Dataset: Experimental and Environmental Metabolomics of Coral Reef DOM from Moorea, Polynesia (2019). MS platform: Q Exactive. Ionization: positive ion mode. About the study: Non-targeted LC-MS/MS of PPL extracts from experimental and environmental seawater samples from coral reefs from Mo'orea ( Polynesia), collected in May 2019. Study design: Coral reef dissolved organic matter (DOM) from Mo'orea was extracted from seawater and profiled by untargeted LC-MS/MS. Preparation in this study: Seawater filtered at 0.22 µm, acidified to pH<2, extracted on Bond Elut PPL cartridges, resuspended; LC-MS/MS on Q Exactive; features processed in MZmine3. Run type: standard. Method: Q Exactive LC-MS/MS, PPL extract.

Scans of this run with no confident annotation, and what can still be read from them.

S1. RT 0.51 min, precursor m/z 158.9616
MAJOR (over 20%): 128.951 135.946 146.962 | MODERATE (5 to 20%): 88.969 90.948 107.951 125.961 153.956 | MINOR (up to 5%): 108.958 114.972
Likely inorganic or metal-containing ion.

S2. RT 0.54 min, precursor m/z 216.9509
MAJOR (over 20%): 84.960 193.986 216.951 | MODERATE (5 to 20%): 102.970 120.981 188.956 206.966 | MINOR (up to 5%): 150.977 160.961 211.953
Likely inorganic or metal-containing ion.

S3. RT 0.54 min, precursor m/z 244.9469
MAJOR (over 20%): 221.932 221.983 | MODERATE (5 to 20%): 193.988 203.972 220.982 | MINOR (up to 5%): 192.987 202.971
Likely inorganic or metal-containing ion.

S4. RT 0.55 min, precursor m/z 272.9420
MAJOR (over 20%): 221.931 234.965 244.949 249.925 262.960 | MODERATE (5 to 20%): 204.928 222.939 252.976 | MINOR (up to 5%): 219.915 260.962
Likely inorganic or metal-containing ion.

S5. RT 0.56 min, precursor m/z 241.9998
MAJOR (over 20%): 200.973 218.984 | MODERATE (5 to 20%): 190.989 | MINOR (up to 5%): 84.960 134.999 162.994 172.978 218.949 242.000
Likely inorganic or metal-containing ion.

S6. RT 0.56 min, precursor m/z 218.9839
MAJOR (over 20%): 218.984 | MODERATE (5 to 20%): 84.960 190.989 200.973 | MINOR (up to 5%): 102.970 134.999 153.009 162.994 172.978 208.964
Likely inorganic or metal-containing ion. A better scan would help confirm this.

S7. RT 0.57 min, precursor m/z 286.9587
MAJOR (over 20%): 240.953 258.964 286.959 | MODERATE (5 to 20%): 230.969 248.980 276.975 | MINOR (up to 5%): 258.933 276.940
Likely inorganic or metal-containing ion.

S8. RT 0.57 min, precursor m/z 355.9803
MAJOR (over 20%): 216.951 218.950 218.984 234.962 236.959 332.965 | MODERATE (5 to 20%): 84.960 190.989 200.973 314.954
Likely inorganic or metal-containing ion.

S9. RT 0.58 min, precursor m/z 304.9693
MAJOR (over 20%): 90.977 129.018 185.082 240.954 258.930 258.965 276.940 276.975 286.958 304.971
Likely inorganic or metal-containing ion.

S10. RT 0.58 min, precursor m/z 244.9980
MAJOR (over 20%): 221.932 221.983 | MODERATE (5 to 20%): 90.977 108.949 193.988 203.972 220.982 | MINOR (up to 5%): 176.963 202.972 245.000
Likely inorganic or metal-containing ion.

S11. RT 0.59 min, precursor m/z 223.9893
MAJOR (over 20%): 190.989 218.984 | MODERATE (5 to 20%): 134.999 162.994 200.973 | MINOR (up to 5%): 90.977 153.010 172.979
Likely metal adduct ion.

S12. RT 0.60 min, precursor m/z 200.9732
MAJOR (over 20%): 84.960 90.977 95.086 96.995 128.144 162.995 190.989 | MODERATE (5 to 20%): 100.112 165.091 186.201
Likely calcium adduct ion: CaC8H3NO3+. A better scan would help confirm this.

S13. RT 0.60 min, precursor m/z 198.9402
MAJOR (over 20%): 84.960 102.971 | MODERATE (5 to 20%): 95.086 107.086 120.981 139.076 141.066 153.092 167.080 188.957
Likely calcium adduct ion: CaCH3O9+.

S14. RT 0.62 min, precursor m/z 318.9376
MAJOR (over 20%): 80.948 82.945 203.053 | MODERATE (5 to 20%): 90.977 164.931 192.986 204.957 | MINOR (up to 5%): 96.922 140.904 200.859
Likely inorganic or metal-containing ion.

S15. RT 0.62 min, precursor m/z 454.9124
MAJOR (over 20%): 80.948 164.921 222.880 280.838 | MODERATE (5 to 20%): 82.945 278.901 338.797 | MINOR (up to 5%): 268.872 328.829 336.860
Likely inorganic or metal-containing ion.

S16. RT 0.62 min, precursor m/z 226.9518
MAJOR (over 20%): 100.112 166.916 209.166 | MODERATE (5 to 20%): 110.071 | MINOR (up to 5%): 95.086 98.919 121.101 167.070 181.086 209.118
Likely salt cluster ion: C3H3O6Na4+. A better scan would help confirm this.

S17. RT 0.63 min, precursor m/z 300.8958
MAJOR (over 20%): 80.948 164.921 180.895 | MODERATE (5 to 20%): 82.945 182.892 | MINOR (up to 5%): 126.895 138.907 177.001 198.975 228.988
Likely inorganic or metal-containing ion.

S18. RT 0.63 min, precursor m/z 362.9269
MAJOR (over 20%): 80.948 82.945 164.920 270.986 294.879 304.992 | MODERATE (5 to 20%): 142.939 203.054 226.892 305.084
Likely inorganic or metal-containing ion.

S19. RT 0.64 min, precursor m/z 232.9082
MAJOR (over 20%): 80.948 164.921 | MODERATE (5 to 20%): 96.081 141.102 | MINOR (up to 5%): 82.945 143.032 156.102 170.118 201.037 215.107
Formula: undetermined. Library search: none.

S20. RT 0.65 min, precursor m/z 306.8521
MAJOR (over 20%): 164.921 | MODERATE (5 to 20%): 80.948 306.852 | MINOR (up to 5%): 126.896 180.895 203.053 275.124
Likely inorganic or metal-containing ion.

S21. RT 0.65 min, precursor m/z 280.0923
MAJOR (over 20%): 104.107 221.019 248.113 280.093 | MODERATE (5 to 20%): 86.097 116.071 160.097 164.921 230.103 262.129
[M+Na]+ of C8H20NO6P; best candidate, uncertain: Glycero-3-phosphocholine, C[N+](C)(C)CCOP(=O)([O-])OCC(O)CO. Likely class: Glycerophospholipids.
Possible structures for C8H20NO6P [M+Na]+ (probability): Glycero-3-phosphocholine, C[N+](C)(C)CCOP(=O)([O-])OCC(O)CO 62%; beta-glycerylphosphocholine, C[N+](C)(C)CCOP(=O)([O-])OC(CO)CO 4%; something else 34%
Fragment ions: m/z 86.097 C5H12N+; m/z 104.107 C5H14NO+; m/z 116.071 C5H10NO2+; m/z 160.097 C7H14NO3+; m/z 221.019 C5H11NaO6P+ (C3H9N lost); m/z 280.093 C8H20NNaO6P+ (precursor)

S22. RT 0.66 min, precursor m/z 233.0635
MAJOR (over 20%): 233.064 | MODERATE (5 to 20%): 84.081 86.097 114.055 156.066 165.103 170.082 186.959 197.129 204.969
Small ions: 156.066 C7H10NO3+, 114.055 C5H8NO2+. Formula: undetermined. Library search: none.

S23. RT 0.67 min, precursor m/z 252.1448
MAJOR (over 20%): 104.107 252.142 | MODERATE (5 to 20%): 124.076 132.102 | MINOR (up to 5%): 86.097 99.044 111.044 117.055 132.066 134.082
Small ions: 132.102 C6H14NO2+, 104.107 C5H14NO+. Tentative formulas, best first: C10H22NO6+ (78% of fragment height). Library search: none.

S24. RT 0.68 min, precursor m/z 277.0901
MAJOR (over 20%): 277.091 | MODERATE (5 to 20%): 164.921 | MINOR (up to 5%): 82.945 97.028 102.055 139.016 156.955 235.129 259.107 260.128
Small ions: 102.055 C4H8NO2+, 97.028 C5H5O2+. Formula: undetermined. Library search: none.

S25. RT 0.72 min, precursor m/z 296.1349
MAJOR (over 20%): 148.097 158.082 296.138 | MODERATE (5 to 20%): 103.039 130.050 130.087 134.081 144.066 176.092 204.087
Losses from the precursor: C6H10O5 to 134.081. Small ions: 158.082 C7H12NO3+, 148.097 C6H14NO3+, 144.066 C6H10NO3+, 134.081 C5H12NO3+, 130.087 C6H12NO2+, 130.050 C5H8NO3+, 103.039 C4H7O3+. Tentative formulas, best first: C11H22NO8+ (91% of fragment height). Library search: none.

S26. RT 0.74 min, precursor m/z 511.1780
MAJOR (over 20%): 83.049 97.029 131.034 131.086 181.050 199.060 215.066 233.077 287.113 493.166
Tentative formulas, best first: C19H31N2O14+ (96% of fragment height). Under C19H31N2O14+: fragment formulas: 493.166 C19H29N2O13+, 287.113 C13H19O7+, 233.077 C8H13N2O6+, 215.066 C8H11N2O5+, 199.060 C9H11O5+, 181.050 C9H9O4+, 131.086 C10H11+, 131.034 C5H7O4+, 97.029 C5H5O2+, 83.049 C5H7O+. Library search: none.

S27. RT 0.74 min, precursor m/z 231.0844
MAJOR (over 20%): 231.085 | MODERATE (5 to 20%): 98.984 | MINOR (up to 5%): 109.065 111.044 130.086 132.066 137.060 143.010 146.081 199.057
Losses from the precursor: CH4O to 199.057. Small ions: 109.065 C7H9O+. Formula: undetermined. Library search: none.

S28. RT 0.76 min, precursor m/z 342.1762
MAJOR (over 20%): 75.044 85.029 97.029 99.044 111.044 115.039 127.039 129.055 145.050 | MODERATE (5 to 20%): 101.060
Likely formula C13H24O9 ([M+NH4]+, ion C13H28NO9+).
Fragment ions: m/z 75.044 C3H7O2+; m/z 85.029 C4H5O2+; m/z 97.029 C5H5O2+; m/z 99.044 C5H7O2+; m/z 101.060 C5H9O2+; m/z 111.044 C6H7O2+; m/z 115.039 C5H7O3+; m/z 127.039 C6H7O3+; m/z 129.055 C6H9O3+; m/z 145.050 C6H9O4+

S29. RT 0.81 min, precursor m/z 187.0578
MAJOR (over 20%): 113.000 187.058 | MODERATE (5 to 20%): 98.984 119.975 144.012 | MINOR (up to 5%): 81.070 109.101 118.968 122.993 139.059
Best ion formula, uncertain: C6H12NaO5+. A better scan would help confirm this.

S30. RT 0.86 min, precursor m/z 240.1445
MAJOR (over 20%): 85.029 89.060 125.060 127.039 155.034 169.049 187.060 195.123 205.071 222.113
Best ion formula, uncertain: C9H22NO6+. This spectrum alone may not be enough to confirm it.

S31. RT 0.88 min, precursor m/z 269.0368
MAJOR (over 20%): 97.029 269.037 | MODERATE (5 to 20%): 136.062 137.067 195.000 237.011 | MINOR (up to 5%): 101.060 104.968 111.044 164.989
Losses from the precursor: CH4O to 237.011. Tentative formulas, best first: C16H10ClO2+ (63% of fragment height); C15H10O3P+ (67% of fragment height). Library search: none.

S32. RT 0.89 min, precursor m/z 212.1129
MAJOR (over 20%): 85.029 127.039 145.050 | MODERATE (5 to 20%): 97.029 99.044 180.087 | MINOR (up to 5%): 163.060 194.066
Tentatively Methyl beta-galactoside, COC1OC(CO)C(O)C(O)C1O or a related isomer (C7H14O6, [M+NH4]+). Likely class: Organooxygen compounds.
Possible structures for C7H14O6 [M+NH4]+ (probability): Methyl beta-galactoside, COC1OC(CO)C(O)C(O)C1O 50%; 1-(5-hydroxy-4-methoxy-1,3-dioxan-2-yl)ethane-1,2-diol, COC1OC(C(O)CO)OCC1O 11%; something else 39%
Fragment ions: m/z 85.029 C4H5O2+; m/z 97.029 C5H5O2+; m/z 99.044 C5H7O2+; m/z 127.039 C6H7O3+ (CH11NO3 lost); m/z 145.050 C6H9O4+ (CH9NO2 lost); m/z 163.060 C6H11O5+ (CH7NO lost); m/z 180.087 C6H14NO5+ (CH4O lost)

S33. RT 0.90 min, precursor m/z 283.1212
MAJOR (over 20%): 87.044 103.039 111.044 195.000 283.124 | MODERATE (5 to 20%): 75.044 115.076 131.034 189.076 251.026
Tentative formulas, best first: C11H23O6S+ (77% of fragment height). The first would be C11H22O6S as [M+H]+. Under C11H23O6S+: fragments: 189.076 C8H13O5+, 131.034 C5H7O4+, 115.076 C6H11O2+, 111.044 C6H7O2+, 103.039 C4H7O3+, 87.044 C4H7O2+, 75.044 C3H7O2+. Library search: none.

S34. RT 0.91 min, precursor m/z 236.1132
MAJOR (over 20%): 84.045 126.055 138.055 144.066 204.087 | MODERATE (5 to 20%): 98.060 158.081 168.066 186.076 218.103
[M+H]+ of C9H17NO6; probably Methyl 2-acetamido-2-deoxy-glucopyranoside, COC1OC(CO)C(O)C(O)C1NC(C)=O or a near isomer. Likely class: Organooxygen compounds.
Fragment ions: m/z 84.045 C4H6NO+; m/z 98.060 C5H8NO+; m/z 126.055 C6H8NO2+; m/z 138.055 C7H8NO2+ (C2H10O4 lost); m/z 144.066 C6H10NO3+ (C3H8O3 lost); m/z 158.081 C7H12NO3+ (C2H6O3 lost); m/z 168.066 C8H10NO3+ (CH8O3 lost); m/z 186.076 C8H12NO4+ (CH6O2 lost); m/z 204.087 C8H14NO5+ (CH4O lost); m/z 218.103 C9H16NO5+ (H2O lost)
